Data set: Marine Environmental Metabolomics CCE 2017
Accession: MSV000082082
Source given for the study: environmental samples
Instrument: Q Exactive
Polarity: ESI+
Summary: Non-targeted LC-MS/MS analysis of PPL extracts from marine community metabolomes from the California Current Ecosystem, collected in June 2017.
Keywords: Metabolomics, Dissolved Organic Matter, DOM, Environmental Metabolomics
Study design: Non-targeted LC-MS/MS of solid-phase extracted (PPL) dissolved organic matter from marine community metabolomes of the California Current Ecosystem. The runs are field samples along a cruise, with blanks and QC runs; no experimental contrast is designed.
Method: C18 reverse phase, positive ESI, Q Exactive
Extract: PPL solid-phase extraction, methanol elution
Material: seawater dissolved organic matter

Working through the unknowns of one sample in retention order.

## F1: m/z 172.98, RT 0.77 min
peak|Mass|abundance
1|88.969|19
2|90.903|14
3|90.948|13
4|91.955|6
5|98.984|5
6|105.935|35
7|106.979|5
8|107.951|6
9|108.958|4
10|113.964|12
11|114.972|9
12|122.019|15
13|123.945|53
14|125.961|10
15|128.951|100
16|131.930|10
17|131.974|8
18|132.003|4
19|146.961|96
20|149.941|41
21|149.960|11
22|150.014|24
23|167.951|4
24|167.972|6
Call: Likely inorganic or metal-containing ion.

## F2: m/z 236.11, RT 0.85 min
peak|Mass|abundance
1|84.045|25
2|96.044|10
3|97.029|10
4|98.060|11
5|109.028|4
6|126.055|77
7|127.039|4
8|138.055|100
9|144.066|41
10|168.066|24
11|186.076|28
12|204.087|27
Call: Fragments with one fitting formula: 98.060 C5H8NO+, 96.044 C5H6NO+, 84.045 C4H6NO+.

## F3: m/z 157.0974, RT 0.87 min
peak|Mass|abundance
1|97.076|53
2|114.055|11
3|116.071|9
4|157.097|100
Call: Fragments with one fitting formula: 116.071 C5H10NO2+, 114.055 C5H8NO2+, 97.076 C5H9N2+.

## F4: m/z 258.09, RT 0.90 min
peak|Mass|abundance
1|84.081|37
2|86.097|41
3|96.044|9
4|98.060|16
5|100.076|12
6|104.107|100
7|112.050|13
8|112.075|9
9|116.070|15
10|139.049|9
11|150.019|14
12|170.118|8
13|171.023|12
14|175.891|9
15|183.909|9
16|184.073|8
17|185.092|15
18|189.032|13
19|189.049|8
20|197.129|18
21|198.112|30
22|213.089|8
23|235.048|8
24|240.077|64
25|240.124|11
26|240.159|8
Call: Fragments with one fitting formula: 116.070 C5H10NO2+, 112.050 C4H6N3O+, 104.107 C5H14NO+, 100.076 C5H10NO+, 98.060 C5H8NO+, 96.044 C5H6NO+, 86.097 C5H12N+, 84.081 C5H10N+.

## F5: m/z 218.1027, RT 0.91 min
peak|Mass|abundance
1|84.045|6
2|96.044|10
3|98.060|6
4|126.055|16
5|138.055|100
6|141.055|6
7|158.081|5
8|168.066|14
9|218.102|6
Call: Fragments with one fitting formula: 141.055 C7H9O3+, 126.055 C6H8NO2+, 98.060 C5H8NO+, 96.044 C5H6NO+, 84.045 C4H6NO+.

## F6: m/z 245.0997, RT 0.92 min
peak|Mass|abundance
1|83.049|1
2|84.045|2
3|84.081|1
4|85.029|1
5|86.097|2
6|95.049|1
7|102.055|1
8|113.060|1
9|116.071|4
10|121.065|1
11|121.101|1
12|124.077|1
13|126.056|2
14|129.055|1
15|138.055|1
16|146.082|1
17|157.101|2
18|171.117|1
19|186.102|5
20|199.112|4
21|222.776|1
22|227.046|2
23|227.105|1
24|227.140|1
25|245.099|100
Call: Fragments with one fitting formula: 138.055 C7H8NO2+, 126.056 C6H8NO2+, 121.101 C9H13+, 121.065 C8H9O+, 116.071 C5H10NO2+, 102.055 C4H8NO2+, 86.097 C5H12N+, 84.081 C5H10N+, 84.045 C4H6NO+.

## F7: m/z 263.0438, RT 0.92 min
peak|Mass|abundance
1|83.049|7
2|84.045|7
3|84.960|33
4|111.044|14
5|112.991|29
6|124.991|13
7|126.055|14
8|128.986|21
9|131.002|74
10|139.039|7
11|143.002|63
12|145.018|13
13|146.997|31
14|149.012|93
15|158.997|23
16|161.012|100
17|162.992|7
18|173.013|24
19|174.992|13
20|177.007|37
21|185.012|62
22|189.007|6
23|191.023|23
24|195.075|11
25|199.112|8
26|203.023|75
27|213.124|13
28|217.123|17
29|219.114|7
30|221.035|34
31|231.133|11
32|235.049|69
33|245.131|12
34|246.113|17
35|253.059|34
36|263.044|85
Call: Likely metal adduct ion.

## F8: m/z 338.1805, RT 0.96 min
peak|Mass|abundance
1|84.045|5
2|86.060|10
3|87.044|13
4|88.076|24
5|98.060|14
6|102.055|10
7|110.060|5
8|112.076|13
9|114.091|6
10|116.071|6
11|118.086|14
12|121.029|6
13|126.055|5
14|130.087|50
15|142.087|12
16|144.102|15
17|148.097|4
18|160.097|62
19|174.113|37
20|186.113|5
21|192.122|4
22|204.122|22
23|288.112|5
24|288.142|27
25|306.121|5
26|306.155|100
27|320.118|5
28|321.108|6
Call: Fragments with one fitting formula: 174.113 C8H16NO3+, 160.097 C7H14NO3+, 144.102 C7H14NO2+, 142.087 C7H12NO2+, 130.087 C6H12NO2+, 118.086 C5H12NO2+, 116.071 C5H10NO2+, 114.091 C6H12NO+, 112.076 C6H10NO+, 110.060 C6H8NO+, 102.055 C4H8NO2+, 98.060 C5H8NO+, 88.076 C4H10NO+, 87.044 C4H7O2+, 86.060 C4H8NO+, 84.045 C4H6NO+.

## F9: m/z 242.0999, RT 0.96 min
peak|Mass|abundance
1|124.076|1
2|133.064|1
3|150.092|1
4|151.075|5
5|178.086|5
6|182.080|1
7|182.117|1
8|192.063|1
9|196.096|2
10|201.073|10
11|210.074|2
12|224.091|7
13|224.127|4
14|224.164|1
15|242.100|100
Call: Unknown.

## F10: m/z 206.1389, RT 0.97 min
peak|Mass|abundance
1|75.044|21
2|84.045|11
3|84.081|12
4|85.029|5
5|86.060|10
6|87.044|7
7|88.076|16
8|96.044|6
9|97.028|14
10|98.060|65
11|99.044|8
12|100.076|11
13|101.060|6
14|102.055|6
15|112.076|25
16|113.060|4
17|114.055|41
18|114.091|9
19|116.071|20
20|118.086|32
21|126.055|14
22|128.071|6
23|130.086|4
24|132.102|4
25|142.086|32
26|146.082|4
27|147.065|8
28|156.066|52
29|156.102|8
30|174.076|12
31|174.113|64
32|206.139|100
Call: Fragments with one fitting formula: 146.082 C6H12NO3+, 132.102 C6H14NO2+, 130.086 C6H12NO2+, 118.086 C5H12NO2+, 116.071 C5H10NO2+, 102.055 C4H8NO2+, 101.060 C5H9O2+, 100.076 C5H10NO+, 88.076 C4H10NO+, 87.044 C4H7O2+, 86.060 C4H8NO+, 84.081 C5H10N+, 75.044 C3H7O2+.

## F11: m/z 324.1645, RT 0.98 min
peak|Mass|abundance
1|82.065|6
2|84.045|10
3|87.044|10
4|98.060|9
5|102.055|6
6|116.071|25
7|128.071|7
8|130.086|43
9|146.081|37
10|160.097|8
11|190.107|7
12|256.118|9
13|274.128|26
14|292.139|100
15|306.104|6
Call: Fragments with one fitting formula: 160.097 C7H14NO3+, 146.081 C6H12NO3+, 130.086 C6H12NO2+, 128.071 C6H10NO2+, 116.071 C5H10NO2+, 102.055 C4H8NO2+, 98.060 C5H8NO+, 87.044 C4H7O2+, 84.045 C4H6NO+, 82.065 C5H8N+.

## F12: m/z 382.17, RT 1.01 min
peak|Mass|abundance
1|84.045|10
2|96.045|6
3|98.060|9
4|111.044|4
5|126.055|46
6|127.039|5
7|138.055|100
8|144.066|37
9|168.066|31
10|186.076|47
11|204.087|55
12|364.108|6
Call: Fragments with one fitting formula: 168.066 C8H10NO3+, 144.066 C6H10NO3+, 138.055 C7H8NO2+, 127.039 C6H7O3+, 126.055 C6H8NO2+, 96.045 C5H6NO+, 84.045 C4H6NO+.

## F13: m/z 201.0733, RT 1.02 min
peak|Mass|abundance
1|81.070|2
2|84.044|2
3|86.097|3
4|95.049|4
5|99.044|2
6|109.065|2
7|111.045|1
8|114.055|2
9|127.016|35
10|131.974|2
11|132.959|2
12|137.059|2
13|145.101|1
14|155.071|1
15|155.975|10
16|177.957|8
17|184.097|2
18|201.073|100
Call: Fragments with one fitting formula: 84.044 C4H6NO+.

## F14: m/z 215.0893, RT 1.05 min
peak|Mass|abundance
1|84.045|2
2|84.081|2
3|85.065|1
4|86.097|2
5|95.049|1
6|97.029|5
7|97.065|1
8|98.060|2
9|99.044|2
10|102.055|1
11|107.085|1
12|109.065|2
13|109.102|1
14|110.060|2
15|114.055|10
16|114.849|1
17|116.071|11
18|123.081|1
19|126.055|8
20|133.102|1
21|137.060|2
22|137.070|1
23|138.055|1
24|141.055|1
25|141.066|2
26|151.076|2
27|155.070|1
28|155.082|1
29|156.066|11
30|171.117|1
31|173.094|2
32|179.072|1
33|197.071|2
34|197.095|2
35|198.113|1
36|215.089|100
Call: Fragments with one fitting formula: 156.066 C7H10NO3+, 155.082 C7H11N2O2+, 141.066 C6H9N2O2+, 141.055 C7H9O3+, 138.055 C7H8NO2+, 110.060 C6H8NO+, 98.060 C5H8NO+, 85.065 C5H9O+, 84.081 C5H10N+, 84.045 C4H6NO+.

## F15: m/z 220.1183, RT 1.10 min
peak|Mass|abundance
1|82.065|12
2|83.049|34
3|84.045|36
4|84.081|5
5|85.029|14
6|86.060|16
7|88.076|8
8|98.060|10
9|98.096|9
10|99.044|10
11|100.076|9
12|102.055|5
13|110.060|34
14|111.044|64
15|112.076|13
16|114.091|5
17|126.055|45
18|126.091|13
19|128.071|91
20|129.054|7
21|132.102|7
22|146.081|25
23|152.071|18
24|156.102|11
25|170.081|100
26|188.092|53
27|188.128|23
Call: Fragments with one fitting formula: 156.102 C8H14NO2+, 146.081 C6H12NO3+, 128.071 C6H10NO2+, 126.091 C7H12NO+, 112.076 C6H10NO+, 102.055 C4H8NO2+, 100.076 C5H10NO+, 99.044 C5H7O2+, 98.096 C6H12N+, 98.060 C5H8NO+, 88.076 C4H10NO+, 86.060 C4H8NO+, 85.029 C4H5O2+, 84.045 C4H6NO+, 83.049 C5H7O+, 82.065 C5H8N+.
